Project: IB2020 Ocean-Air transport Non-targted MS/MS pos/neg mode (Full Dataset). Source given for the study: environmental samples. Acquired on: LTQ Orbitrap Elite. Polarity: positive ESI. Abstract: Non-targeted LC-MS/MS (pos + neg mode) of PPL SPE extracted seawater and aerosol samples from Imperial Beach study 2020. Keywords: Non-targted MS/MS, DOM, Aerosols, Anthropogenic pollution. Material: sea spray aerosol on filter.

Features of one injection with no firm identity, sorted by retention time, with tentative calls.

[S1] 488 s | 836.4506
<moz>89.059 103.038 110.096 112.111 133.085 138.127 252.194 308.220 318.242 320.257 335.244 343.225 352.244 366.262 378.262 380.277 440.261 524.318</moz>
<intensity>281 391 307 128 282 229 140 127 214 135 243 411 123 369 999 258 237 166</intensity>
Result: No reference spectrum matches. No confident formula. By mass alone: 138.127 C9H16N+, 133.085 C6H13O3+, 110.096 C7H12N+, 103.038 C4H7O3+, 89.059 C4H9O2+. Commonly read as 133.085 (polyethylene glycol unit), 89.059 (polyethylene glycol unit), though other structures fit.

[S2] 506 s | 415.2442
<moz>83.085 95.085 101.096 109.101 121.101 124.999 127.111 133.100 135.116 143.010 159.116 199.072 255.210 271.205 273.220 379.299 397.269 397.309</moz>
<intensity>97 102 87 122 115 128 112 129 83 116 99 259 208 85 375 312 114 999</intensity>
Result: Ion formula C18H40O8P+; adduct and structure open. A better scan would help confirm this.

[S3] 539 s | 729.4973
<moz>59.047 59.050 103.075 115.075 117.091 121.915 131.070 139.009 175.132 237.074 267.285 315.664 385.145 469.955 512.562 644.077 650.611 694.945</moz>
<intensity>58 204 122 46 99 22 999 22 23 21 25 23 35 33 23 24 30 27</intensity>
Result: C36H73O14+; most likely C36H72O14 as [M+H]+. No structure assigned. (p = 0.81).
Ranked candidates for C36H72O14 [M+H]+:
  CC(O)COC(C)COC(C)COC(C)COC(C)COC(C)COC(C)COC(C)COC(C)COC(C)COC(C)COCCC(=O)O, p=0.08
  CC(O)COC(C)COC(C)COC(C)COC(C)COC(C)COC(C)COC(C)COC(C)COC(C)COC(C)COC(C)C(=O)O (in silico), p=0.06
  something else, p=0.86

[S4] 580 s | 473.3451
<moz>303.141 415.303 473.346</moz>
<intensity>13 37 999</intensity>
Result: Tentative composition C24H50NaO7+. This ion alone may not settle the call.

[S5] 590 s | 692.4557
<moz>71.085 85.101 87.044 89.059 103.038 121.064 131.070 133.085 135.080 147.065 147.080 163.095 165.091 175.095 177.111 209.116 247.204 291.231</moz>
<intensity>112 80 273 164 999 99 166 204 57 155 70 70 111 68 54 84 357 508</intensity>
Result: Fragments: 291.231 C19H31O2+, 103.038 C4H7O3+. Tentatively CCCCCCCCCc1ccc(OCCOCCOCCOCCOCCOCCOCCOCCOCCOCC(=O)O)cc1 or a related isomer (C35H62O12, [M+NH4]+). (p = 0.52).
Ranked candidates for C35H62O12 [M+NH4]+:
  CCCCCCCCCc1ccc(OCCOCCOCCOCCOCCOCCOCCOCCOCCOCC(=O)O)cc1, p=0.42
  CCC(C)CCC(CC)c1ccc(OCCOCCOCCOCCOCCOCCOCCOCCOCCOCC(=O)O)cc1, p=0.06
  something else, p=0.52

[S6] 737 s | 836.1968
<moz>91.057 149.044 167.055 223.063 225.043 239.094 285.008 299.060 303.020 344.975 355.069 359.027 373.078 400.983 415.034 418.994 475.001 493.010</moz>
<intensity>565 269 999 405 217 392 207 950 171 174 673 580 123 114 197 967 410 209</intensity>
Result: Likely siloxane background ion. (p = 0.95)
